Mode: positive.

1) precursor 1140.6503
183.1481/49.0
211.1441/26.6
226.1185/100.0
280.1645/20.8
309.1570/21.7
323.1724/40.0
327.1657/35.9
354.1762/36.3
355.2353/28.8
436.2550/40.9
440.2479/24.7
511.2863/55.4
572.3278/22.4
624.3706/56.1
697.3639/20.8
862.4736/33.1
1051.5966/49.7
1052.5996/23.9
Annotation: No confident match or formula. Observed at 4.8 min.

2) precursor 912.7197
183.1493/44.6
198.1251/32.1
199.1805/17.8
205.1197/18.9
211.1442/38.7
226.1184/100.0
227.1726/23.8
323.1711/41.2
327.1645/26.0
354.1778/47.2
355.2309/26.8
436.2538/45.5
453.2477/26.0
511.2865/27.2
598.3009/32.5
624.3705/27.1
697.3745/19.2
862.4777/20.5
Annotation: Unknown. Observed at 4.8 min.

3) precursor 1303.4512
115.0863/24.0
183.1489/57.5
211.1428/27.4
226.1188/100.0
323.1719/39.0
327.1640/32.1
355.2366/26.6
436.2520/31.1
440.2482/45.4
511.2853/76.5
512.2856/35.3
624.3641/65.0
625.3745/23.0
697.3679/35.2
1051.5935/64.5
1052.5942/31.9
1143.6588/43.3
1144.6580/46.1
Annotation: Low-mass fragments fit 115.0863 C5H11N2O+. Observed at 4.9 min.

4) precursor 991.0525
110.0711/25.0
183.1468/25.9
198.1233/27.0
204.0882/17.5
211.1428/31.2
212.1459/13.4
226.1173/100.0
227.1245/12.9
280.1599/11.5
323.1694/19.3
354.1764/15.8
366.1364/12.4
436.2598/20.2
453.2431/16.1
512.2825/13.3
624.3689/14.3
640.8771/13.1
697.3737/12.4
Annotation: Low-mass fragments fit 110.0711 C5H8N3+. Often a marker: 110.0711 (histidine immonium); isomers are possible. Observed at 5.0 min.

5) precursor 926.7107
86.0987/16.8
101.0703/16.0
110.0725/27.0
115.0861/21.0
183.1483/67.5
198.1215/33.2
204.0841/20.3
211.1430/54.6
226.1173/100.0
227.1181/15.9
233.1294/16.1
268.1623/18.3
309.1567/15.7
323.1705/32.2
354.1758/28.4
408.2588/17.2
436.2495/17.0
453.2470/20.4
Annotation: Low-mass fragments fit 115.0861 C5H11N2O+, 101.0703 C4H9N2O+. Observed at 5.0 min.

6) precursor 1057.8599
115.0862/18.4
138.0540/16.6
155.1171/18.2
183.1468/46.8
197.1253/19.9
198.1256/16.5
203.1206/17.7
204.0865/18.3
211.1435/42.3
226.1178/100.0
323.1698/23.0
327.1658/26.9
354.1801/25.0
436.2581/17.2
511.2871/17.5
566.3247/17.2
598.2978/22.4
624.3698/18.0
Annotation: Low-mass fragments fit 115.0862 C5H11N2O+. Observed at 5.1 min.

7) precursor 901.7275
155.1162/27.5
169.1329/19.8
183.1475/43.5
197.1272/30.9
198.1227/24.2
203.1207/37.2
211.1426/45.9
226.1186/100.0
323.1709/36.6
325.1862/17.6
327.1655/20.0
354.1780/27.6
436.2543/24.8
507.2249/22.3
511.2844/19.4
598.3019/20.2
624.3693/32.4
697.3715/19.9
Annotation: No annotation. Observed at 5.1 min.

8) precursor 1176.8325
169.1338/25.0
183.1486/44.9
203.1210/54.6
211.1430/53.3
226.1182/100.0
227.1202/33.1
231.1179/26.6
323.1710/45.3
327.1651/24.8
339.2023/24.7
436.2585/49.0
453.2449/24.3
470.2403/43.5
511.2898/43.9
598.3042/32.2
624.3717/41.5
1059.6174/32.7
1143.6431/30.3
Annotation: Tentative composition C60H110N11O12+. Confidence 0.52. Observed at 5.1 min.
Peak assignments: 231.1179: C18H15+; 226.1182: C10H16N3O3+; 183.1486: C10H19N2O+; 169.1338: C9H17N2O+

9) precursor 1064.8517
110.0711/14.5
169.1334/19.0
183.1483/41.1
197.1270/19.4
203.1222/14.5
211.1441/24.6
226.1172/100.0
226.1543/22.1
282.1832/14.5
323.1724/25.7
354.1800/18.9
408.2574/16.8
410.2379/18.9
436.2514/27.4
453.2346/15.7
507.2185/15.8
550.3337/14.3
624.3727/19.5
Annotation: Low-mass fragments fit 110.0711 C5H8N3+. Observed at 5.2 min.

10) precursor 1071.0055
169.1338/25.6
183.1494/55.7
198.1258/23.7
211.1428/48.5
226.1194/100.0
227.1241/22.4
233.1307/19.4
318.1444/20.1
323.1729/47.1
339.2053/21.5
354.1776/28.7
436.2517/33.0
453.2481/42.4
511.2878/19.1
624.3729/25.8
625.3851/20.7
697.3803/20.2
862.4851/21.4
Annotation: Low-mass fragments fit 169.1338 C9H17N2O+. Observed at 5.3 min.

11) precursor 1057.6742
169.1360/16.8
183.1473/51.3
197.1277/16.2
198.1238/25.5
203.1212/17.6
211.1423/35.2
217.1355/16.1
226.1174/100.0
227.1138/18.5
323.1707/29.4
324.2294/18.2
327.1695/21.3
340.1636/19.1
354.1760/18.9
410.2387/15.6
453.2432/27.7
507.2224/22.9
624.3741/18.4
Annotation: No confident match or formula. Observed at 5.3 min.

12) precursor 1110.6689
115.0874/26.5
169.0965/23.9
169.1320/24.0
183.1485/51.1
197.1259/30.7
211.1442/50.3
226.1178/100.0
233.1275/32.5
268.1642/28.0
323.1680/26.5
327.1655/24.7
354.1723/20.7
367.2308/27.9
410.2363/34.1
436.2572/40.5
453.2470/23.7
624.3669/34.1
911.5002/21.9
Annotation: Low-mass fragments fit 115.0874 C5H11N2O+. Observed at 5.4 min.

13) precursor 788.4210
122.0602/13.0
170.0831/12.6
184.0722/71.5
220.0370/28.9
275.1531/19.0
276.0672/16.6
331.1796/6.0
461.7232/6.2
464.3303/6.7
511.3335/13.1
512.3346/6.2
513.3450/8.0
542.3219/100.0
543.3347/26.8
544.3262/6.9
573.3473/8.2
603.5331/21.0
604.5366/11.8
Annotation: Low-mass fragments fit 122.0602 C7H8NO+. Observed at 6.4 min.

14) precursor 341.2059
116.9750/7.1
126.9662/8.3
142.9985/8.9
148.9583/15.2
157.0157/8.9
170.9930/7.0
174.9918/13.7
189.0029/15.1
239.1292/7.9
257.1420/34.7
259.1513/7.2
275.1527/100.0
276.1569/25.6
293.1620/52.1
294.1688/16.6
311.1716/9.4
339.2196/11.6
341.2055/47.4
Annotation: Ranked ion formulas (unconfirmed): C17H29N2O5+ 0.09. Observed at 7.0 min.

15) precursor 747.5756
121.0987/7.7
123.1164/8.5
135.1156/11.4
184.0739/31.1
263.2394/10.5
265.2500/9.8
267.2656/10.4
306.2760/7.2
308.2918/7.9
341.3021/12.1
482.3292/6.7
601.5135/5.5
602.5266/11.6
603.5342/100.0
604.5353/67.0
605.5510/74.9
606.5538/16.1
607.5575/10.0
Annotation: Low-mass fragments fit 123.1164 C9H15+. Observed at 9.6 min.

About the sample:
Organism or sample type: Homo sapiens
Mass spectrometer: maXis
Run details: clinical group: healthy; method: positive ESI, C18 RP-UPLC, maXis Impact, 10 uL injection; material: breast milk; extract: methanol-water (4:1)
MassIVE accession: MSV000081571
